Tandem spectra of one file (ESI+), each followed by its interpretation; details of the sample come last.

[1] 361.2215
81.067 (3) | 95.085 (4) C7H11+ | 111.007 (4) | 123.116 (4) | 129.018 (75) C5H5O4+ | 139.004 (12) | 157.015 (11) | 185.080 (100) C9H13O4+ | 185.166 (3) | 186.086 (9) | 203.086 (5) | 209.151 (3) | 231.182 (3) | 259.154 (42) C13H23O5+ | 260.157 (7) | 286.247 (2) | 359.254 (3) | 359.298 (9)
What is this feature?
Tentatively Tributyl citrate, CCCCOC(=O)CC(O)(CC(=O)OCCCC)C(=O)OCCCC (C18H32O7, [M+H]+). This scan alone may not settle the call. Retention time: 473 s.
Candidates for C18H32O7 [M+H]+, with the chance of each: Tributyl citrate, CCCCOC(=O)CC(O)(CC(=O)OCCCC)C(=O)OCCCC (0.54); tris(2-methylpropyl) 2-hydroxypropane-1,2,3-tricarboxylate, CC(C)COC(=O)CC(O)(CC(=O)OCC(C)C)C(=O)OCC(C)C (0.06); CCCCOC(=O)CC(O)(CC(=O)OCC(C)C)C(=O)OCCCC (0.06); something else (0.34)

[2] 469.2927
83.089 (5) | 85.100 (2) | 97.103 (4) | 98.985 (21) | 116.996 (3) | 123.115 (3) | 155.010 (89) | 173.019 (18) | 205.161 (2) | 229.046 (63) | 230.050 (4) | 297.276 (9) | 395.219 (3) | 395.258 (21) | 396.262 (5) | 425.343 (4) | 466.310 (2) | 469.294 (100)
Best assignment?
Tentative composition C22H46O8P+. This scan alone may not settle the call. Retention time: 474 s.

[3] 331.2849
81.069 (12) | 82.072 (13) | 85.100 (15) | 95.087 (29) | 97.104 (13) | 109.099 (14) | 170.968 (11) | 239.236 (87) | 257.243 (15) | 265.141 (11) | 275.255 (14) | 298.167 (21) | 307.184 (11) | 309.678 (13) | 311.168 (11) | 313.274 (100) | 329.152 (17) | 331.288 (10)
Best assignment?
Likely formula C19H38O4 ([M+H]+, ion C19H39O4+). Retention time: 474 s.

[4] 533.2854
95.083 (5) | 147.085 (5) | 173.082 (5) C8H13O4+ | 176.993 (9) C3H7NaO5P+ | 192.884 (5) | 195.002 (36) C3H9NaO6P+ | 196.005 (6) | 228.067 (6) | 229.135 (5) | 232.183 (5) | 240.240 (7) | 339.290 (24) C21H39O3+ | 373.316 (5) | 441.238 (16) | 530.289 (7) | 530.329 (8) | 531.357 (5) | 533.285 (100) C24H47NaO9P+ precursor
Annotation?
Tentatively the lipid LPG 18:1 (C24H47O9P, [M+Na]+). Retention time: 474 s.

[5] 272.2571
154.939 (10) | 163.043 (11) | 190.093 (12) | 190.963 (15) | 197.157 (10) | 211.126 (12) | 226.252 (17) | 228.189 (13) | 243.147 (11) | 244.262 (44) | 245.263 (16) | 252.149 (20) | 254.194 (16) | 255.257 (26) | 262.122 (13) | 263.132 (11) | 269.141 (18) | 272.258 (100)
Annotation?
Ion formula C16H34NO2+; adduct and structure open. This scan alone may not settle the call. Retention time: 475 s.

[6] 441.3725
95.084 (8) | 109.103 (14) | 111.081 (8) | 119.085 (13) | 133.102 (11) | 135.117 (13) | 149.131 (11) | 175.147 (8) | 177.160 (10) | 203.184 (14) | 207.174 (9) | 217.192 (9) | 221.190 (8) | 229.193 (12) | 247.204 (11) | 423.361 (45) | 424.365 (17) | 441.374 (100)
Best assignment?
Ion formula C30H49O2+; adduct and structure open. This scan alone may not settle the call. Retention time: 476 s.

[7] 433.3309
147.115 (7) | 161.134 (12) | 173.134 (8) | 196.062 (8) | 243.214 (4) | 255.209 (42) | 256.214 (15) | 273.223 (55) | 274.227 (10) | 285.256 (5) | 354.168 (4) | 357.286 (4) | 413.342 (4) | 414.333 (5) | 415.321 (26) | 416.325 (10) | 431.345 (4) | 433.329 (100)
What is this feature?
Ion formula C27H45O4+; adduct and structure open. This scan alone may not settle the call. Retention time: 476 s.

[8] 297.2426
81.069 (10) C6H9+ | 83.084 (6) | 97.101 (7) C7H13+ | 99.080 (16) C6H11O+ | 109.102 (6) C8H13+ | 121.104 (7) | 127.113 (6) | 147.117 (18) C11H15+ | 163.149 (10) C12H19+ | 165.131 (6) | 181.156 (8) | 228.980 (7) | 261.223 (14) | 275.128 (9) | 279.154 (6) | 279.231 (100) C18H31O2+ | 280.236 (19) | 297.243 (36) C18H33O3+ precursor
Which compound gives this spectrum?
Ion formula C18H33O3+; adduct and structure open. This scan alone may not settle the call. Retention time: 477 s.

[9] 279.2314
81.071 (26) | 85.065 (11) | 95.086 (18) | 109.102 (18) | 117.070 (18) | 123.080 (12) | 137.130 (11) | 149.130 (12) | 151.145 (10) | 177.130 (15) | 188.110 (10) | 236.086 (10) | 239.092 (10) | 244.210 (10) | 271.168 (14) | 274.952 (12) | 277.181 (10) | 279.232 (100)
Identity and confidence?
Tentative composition C18H31O2+. Retention time: 477 s.

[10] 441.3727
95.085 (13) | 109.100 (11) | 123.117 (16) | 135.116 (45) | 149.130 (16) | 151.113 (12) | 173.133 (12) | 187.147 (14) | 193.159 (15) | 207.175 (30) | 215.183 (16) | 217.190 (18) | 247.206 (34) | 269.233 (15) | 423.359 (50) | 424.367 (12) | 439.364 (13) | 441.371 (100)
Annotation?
Ion formula C30H49O2+; adduct and structure open. Retention time: 477 s.

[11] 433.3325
119.085 (13) C9H11+ | 147.118 (14) | 179.033 (11) C9H7O4+ | 181.032 (8) | 196.065 (20) | 255.211 (100) C19H27+ | 256.214 (7) | 273.221 (81) C19H29O+ | 313.276 (16) | 353.197 (9) | 353.274 (9) | 357.275 (8) | 358.238 (14) | 413.310 (8) | 413.385 (8) | 415.322 (28) C27H43O3+ | 416.320 (7) | 433.332 (79) C27H45O4+ precursor
What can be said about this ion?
Ion formula C27H45O4+; adduct and structure open. This scan alone may not settle the call. Retention time: 477 s.

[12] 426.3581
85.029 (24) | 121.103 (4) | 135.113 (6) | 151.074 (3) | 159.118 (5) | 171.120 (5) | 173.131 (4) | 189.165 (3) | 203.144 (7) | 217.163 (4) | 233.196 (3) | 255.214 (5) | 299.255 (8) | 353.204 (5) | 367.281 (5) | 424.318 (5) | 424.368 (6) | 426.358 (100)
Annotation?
Tentative composition C25H48NO4+. Retention time: 477 s.

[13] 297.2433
81.070 (20) C6H9+ | 85.104 (5) | 97.103 (6) | 99.080 (27) C6H11O+ | 147.119 (12) | 163.142 (11) | 182.161 (5) | 228.984 (5) | 243.215 (9) | 246.988 (8) | 261.219 (11) | 263.132 (7) | 275.179 (7) | 279.197 (9) | 279.231 (100) C18H31O2+ | 280.235 (22) | 295.687 (5) | 297.241 (23) C18H33O3+ precursor
Annotation?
Ion formula C18H33O3+; adduct and structure open. This scan alone may not settle the call. Retention time: 478 s.

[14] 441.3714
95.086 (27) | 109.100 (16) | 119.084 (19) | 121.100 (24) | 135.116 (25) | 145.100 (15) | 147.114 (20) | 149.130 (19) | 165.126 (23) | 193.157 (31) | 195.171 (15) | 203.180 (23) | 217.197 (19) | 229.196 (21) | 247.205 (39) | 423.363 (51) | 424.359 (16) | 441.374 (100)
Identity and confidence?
Ion formula C30H49O2+; adduct and structure open. Retention time: 478 s.

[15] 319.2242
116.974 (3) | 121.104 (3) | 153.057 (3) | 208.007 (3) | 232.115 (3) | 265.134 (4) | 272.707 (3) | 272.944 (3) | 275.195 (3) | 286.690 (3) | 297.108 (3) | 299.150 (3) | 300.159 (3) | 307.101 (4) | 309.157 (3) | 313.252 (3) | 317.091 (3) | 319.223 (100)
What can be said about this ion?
Ion formula C18H32NaO3+; adduct and structure open. This ion alone may not settle the call. Retention time: 478 s.

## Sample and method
Sample origin: Mus musculus
Instrument: maXis
Material: feces
Dataset: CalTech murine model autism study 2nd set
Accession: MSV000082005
